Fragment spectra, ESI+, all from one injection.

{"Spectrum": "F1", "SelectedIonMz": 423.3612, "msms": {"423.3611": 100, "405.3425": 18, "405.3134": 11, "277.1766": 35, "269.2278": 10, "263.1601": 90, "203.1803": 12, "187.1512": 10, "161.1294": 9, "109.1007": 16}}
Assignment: Composition C30H47O+; not identified further. A better scan would help confirm this. Elutes at 8.4 min.

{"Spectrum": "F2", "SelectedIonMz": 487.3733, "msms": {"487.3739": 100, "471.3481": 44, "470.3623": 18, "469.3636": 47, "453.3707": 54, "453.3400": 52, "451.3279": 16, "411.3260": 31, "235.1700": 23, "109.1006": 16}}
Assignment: Neutral losses: H2O to 469.3636. Ranked ion formulas (unconfirmed): C31H51O4+ 0.67. If C31H51O4+: peaks explained: 471.3481 C30H47O4+, 469.3636 C31H49O3+, 453.3400 C30H45O3+, 411.3260 C28H43O2+, 235.1700 C15H23O2+, 109.1006 C8H13+. Elutes at 8.9 min.

{"Spectrum": "F3", "SelectedIonMz": 473.3624, "msms": {"473.3611": [100, "precursor"], "456.3557": 10, "455.3506": [16, "C30H47O3+ (loss of H2O)"], "439.3552": 20, "287.1992": [11, "C19H27O2+"], "235.1682": [10, "C15H23O2+"], "207.1734": [6, "C14H23O+"], "189.1629": [8, "C14H21+"], "147.1164": 6, "135.1163": 8}}
Assignment: Composition C30H49O4+; not identified further. (p = 1.00). Elutes at 9.2 min.

{"Spectrum": "F4", "SelectedIonMz": 518.3818, "msms": {"518.3779": [29, "precursor"], "501.3564": [100, "C31H49O5+ (loss of NH3)"], "483.3436": [85, "C31H47O4+ (loss of H2O + NH3)"], "467.3583": 23, "361.2390": [52, "C22H33O4+"], "314.1827": 38, "313.1792": 30, "151.1129": [23, "C10H15O+"], "123.1168": 24, "95.0880": 22}}
Assignment: Tentative composition C31H52NO5+. (p = 0.80). Elutes at 8.6 min.

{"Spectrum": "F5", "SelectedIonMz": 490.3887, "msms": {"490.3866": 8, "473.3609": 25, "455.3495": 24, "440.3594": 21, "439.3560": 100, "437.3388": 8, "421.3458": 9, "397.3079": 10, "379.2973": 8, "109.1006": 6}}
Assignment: Composition C30H52NO4+; not identified further. Elutes at 8.6 min.

{"Spectrum": "F6", "SelectedIonMz": 490.3889, "msms": {"474.3658": 14, "473.3614": [78, "C30H49O4+ (loss of NH3)"], "455.3510": [68, "C30H47O3+ (loss of H2O + NH3)"], "439.3566": 42, "437.3405": [19, "C30H45O2+ (loss of 2 H2O + NH3)"], "398.3127": 17, "397.3094": [100, "C27H41O2+ (loss of C3H11NO2)"], "379.2985": [33, "C27H39O+"], "339.2668": 16, "329.2471": [30, "C22H33O2+"]}}
Assignment: Tentative composition C30H52NO4+. (p = 0.75). Elutes at 9.0 min.

{"Spectrum": "F7", "SelectedIonMz": 487.3464, "msms": {"471.3466": 100, "470.3390": 28, "469.3649": 25, "469.3295": [36, "C30H45O4+ (loss of H2O)"], "453.3344": 58, "452.3265": 19, "279.1761": 24, "235.1682": [53, "C15H23O2+"], "189.1642": [20, "C14H21+"], "123.1156": 18}}
Assignment: Tentative composition C30H47O5+. A better scan would help confirm this. (p = 0.80). Elutes at 8.5 min.

{"Spectrum": "F8", "SelectedIonMz": 418.3162, "msms": {"350.2799": 55, "333.2789": 100, "241.1791": [35, "C14H25O3+"], "163.1483": 53, "121.1009": 35, "109.1006": [49, "C8H13+"], "107.0849": [32, "C8H11+"], "95.0855": [95, "C7H11+"], "93.0702": [32, "C7H9+"], "81.0703": [57, "C6H9+"]}}
Assignment: Tentative composition C22H44NO6+. Another ion of the same compound would help confirm this. (p = 0.89). Elutes at 8.4 min.

{"Spectrum": "F9", "SelectedIonMz": 418.3161, "msms": {"350.2812": 47, "333.2786": 100, "241.1798": [36, "C14H25O3+"], "163.1485": 49, "149.1321": 38, "121.1011": 41, "109.1008": [54, "C8H13+"], "107.0856": [30, "C8H11+"], "95.0857": [97, "C7H11+"], "81.0703": [47, "C6H9+"]}}
Assignment: Tentative composition C22H44NO6+. Another ion of the same compound would help confirm this. (p = 0.84). Elutes at 8.4 min.

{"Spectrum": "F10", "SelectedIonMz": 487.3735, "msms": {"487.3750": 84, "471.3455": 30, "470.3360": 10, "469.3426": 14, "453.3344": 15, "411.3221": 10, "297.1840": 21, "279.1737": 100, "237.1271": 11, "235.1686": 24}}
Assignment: Tentative composition C26H51N2O6+. Another ion of the same compound would help confirm this. Elutes at 8.6 min.

{"Spectrum": "F11", "SelectedIonMz": 427.3557, "msms": {"427.3553": [100, "precursor"], "410.3461": 3, "409.3492": [12, "C29H45O+ (loss of H2O)"], "391.3368": [2, "C29H43+ (loss of 2 H2O)"], "247.2067": [2, "C17H27O+"], "229.1972": [2, "C17H25+"], "179.1777": [2, "C13H23+"], "179.1425": [12, "C12H19O+"], "173.1321": [4, "C13H17+"], "121.1009": 2}}
Assignment: Tentative composition C29H47O2+. (p = 0.90). Elutes at 8.8 min.
Structure candidates for C29H46O2 [M+H]+, most likely first: CC(C)=CCCC(C)C1C(=O)CC2C3CC=C4C(C)(C)C(O)CCC4(C)C3CCC21C, p=0.14 | CC(C)=CCCC(C)C1CCC2C3CC=C4C(C)(C)C(=O)C(O)CC4(C)C3CCC12C, p=0.10 | CC(C)=CCCC(C)C1C(O)CC2C3CC=C4C(C)(C)C(=O)CCC4(C)C3CCC21C, p=0.07 | other, p=0.69

{"Spectrum": "F12", "SelectedIonMz": 598.3373, "msms": {"331.1909": 3, "314.1823": 13, "313.1797": [100, "C20H25O3+"], "295.1681": [11, "C20H23O2+"], "285.1843": 3, "267.1724": [5, "C19H23O+"], "225.1250": 2, "207.1175": 2, "163.1122": 2}}
Assignment: Tentative composition C34H48NO8+. (p = 0.68). Elutes at 8.6 min.

{"Spectrum": "F13", "SelectedIonMz": 726.4781, "msms": {"333.2379": [48, "C21H33O3+"], "270.3149": [100, "C18H40N+"], "229.1427": [36, "C12H21O4+"], "147.1174": 46, "145.1004": [36, "C11H13+"], "133.1008": 42, "119.0849": [39, "C9H11+"], "107.0839": [44, "C8H11+"], "91.0539": [43, "C7H7+"], "81.0709": [38, "C6H9+"]}}
Assignment: Tentative composition C39H68NO11+. (p = 0.71). Elutes at 9.2 min.

{"Spectrum": "F14", "SelectedIonMz": 469.3306, "msms": {"469.3295": [100, "precursor"], "452.3275": 8, "451.3240": [32, "C30H43O3+ (loss of H2O)"], "435.3233": 12, "411.2860": [7, "C27H39O3+ (loss of C3H6O)"], "267.1945": [13, "C16H27O3+"], "203.1433": [9, "C14H19O+"], "173.1324": [8, "C13H17+"], "121.0996": 8, "109.1004": [9, "C8H13+"]}}
Assignment: Tentative composition C30H45O4+. (p = 0.82). Elutes at 8.4 min.

{"Spectrum": "F15", "SelectedIonMz": 469.3657, "msms": {"469.3654": [100, "precursor"], "453.3300": [6, "C30H45O3+ (loss of CH4)"], "451.3460": 15, "451.3287": 17, "435.3207": [6, "C30H43O2+ (loss of CH6O)"], "411.3260": [36, "C28H43O2+ (loss of C3H6O)"], "287.2005": [5, "C19H27O2+"], "235.1683": [16, "C15H23O2+"], "199.1527": 5, "133.1017": 5}}
Assignment: Tentative composition C31H49O3+. A better scan would help confirm this. (p = 0.84). Elutes at 8.9 min.

{"Spectrum": "F16", "SelectedIonMz": 397.3088, "msms": {"397.3084": [100, "precursor"], "379.2986": [38, "C27H39O+ (loss of H2O)"], "313.1779": 29, "295.2411": [13, "C22H31+"], "295.1689": 18, "229.0860": 25, "219.1738": [16, "C15H23O+"], "189.1645": [12, "C14H21+"], "187.1468": [12, "C14H19+"], "175.1473": 13}}
Assignment: Tentative composition C27H41O2+. (p = 0.78). Elutes at 8.6 min.

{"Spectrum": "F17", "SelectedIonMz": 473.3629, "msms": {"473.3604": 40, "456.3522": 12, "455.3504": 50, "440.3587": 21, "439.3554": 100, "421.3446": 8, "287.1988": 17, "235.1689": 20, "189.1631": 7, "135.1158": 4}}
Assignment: Composition C30H49O4+; not identified further. Elutes at 8.7 min.

{"Spectrum": "F18", "SelectedIonMz": 460.3765, "msms": {"460.3757": [11, "precursor"], "460.3701": 13, "444.3527": 18, "443.3517": [100, "C29H47O3+ (loss of NH3)"], "442.3747": 23, "441.3720": 27, "426.3457": 5, "425.3368": [26, "C29H45O2+ (loss of H2O + NH3)"], "407.3322": [5, "C29H43O+ (loss of 2 H2O + NH3)"], "303.2325": [7, "C20H31O2+"]}}
Assignment: Likely formula C29H46O3 ([M+NH4]+, ion C29H50NO3+). A better scan would help confirm this. (p = 0.88). Elutes at 8.8 min.

{"Spectrum": "F19", "SelectedIonMz": 581.3102, "msms": {"581.3079": [55, "precursor"], "314.1822": 13, "313.1782": [100, "C20H25O3+"], "295.1687": [54, "C20H23O2+"], "285.1835": [13, "C19H25O2+"], "277.1577": [14, "C20H21O+"], "267.1738": [26, "C19H23O+"], "225.1262": [11, "C16H17O+"], "207.1170": [13, "C16H15+"], "193.0878": 12}}
Assignment: Tentative composition C34H45O8+. (p = 0.72). Elutes at 8.6 min.

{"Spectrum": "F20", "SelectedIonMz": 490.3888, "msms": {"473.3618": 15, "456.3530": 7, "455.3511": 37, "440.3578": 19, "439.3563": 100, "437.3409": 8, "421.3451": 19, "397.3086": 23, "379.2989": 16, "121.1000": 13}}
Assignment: Likely formula C30H48O4 ([M+NH4]+, ion C30H52NO4+). Elutes at 8.5 min.

{"Spectrum": "F21", "SelectedIonMz": 504.3711, "msms": {"504.3676": [40, "precursor"], "487.3387": [100, "C30H47O5+ (loss of NH3)"], "469.3638": 66, "469.3299": [51, "C30H45O4+ (loss of H2O + NH3)"], "453.3693": 65, "451.3547": 31, "411.3252": [42, "C28H43O2+ (loss of C2H7NO3)"], "393.3130": [25, "C28H41O+"], "319.2250": [23, "C20H31O3+"], "313.1776": 21}}
Assignment: Tentative composition C30H50NO5+. A better scan would help confirm this. (p = 0.88). Elutes at 9.1 min.
Structure candidates for C30H46O5 [M+NH4]+, most likely first: Quillaic acid, CC1(C)CCC2(C(=O)O)C(O)CC3(C)C(=CCC4C5(C)CCC(O)C(C)(C=O)C5CCC43C)C2C1, p=0.07 | CC1(C(=O)O)CCC2(C)C(=O)CC3(C)C(=CCC4C5(C)CCC(O)C(C)(CO)C5CCC43C)C2C1, p=0.03 | other, p=0.90

{"Spectrum": "F22", "SelectedIonMz": 598.3368, "msms": {"314.1802": 13, "313.1789": [100, "C20H25O3+"], "295.1677": [16, "C20H23O2+"], "285.1840": [5, "C19H25O2+"], "277.1579": 4, "267.1734": [6, "C19H23O+"], "253.1217": 3, "191.1089": 3, "163.1118": 3, "123.0799": 3}}
Assignment: Tentative composition C34H48NO8+. (p = 0.68). Elutes at 9.1 min.

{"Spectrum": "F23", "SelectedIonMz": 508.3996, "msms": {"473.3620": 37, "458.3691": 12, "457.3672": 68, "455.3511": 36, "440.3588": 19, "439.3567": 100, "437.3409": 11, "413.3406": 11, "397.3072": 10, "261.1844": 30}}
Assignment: Likely formula C30H50O5 ([M+NH4]+, ion C30H54NO5+). Elutes at 8.4 min.

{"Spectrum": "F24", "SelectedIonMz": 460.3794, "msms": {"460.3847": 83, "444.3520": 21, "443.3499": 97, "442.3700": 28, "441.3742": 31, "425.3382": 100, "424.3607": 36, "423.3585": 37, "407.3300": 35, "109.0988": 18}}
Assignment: Neutral losses: NH3 to 443.3499, H2O to 442.3700, H2O + NH3 to 425.3382, 2 H2O to 424.3607. Elutes at 9.1 min.

{"Spectrum": "F25", "SelectedIonMz": 522.3793, "msms": {"522.3777": [45, "precursor"], "487.3722": 34, "291.2321": [100, "C19H31O2+"], "263.2418": 37, "187.1510": 28, "185.1350": 28, "161.1351": 39, "109.1018": [37, "C8H13+"], "107.0854": [40, "C8H11+"], "95.0842": [31, "C7H11+"]}}
Assignment: Tentative composition C30H52NO6+. (p = 0.66). Elutes at 8.9 min.

{"Spectrum": "F26", "SelectedIonMz": 460.3791, "msms": {"460.3729": [57, "precursor"], "443.3479": [100, "C29H47O3+ (loss of NH3)"], "442.3699": [31, "C29H48NO2+ (loss of H2O)"], "442.3388": 23, "441.3740": 41, "425.3398": [73, "C29H45O2+ (loss of H2O + NH3)"], "424.3631": 34, "423.3590": 52, "407.3262": [29, "C29H43O+ (loss of 2 H2O + NH3)"], "107.0841": [20, "C8H11+"]}}
Assignment: Composition C29H50NO3+; not identified further. A better scan would help confirm this. (p = 0.94). Elutes at 9.2 min.

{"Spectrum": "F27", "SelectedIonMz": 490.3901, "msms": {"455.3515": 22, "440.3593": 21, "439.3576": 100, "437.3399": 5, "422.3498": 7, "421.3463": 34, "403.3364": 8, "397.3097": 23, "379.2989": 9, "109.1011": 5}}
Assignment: Likely formula C30H48O4 ([M+NH4]+, ion C30H52NO4+). Elutes at 8.7 min.

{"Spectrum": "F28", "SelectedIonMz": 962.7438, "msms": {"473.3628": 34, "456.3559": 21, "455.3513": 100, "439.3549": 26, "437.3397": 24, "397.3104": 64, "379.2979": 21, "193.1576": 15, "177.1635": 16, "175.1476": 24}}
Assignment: Unknown. Elutes at 8.9 min.

{"Spectrum": "F29", "SelectedIonMz": 531.4142, "msms": {"515.3667": 40, "513.3777": 42, "497.3589": 78, "479.3613": [33, "C31H47N2O2+ (loss of CH8O2)"], "437.3423": [28, "C30H45O2+ (loss of C2H10N2O2)"], "409.3427": 38, "383.2549": 28, "205.1616": 28, "109.1001": [32, "C8H13+"], "88.0758": [100, "C4H10NO+"]}}
Assignment: Tentative composition C32H55N2O4+. Another ion of the same compound would help confirm this. (p = 0.73). Elutes at 9.1 min.

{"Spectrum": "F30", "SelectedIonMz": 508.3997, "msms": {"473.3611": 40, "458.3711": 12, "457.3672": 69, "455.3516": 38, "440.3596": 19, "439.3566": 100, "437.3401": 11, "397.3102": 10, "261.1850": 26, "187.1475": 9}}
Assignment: Likely formula C30H50O5 ([M+NH4]+, ion C30H54NO5+). Elutes at 8.4 min.

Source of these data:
Source given for the study: eudicotyledons
Acquired on: Maxis II q-TOF
Preparation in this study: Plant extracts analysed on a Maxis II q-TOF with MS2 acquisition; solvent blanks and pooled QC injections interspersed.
Data set: Various plant parts
Tags: Euphorbia, LC-MS
MassIVE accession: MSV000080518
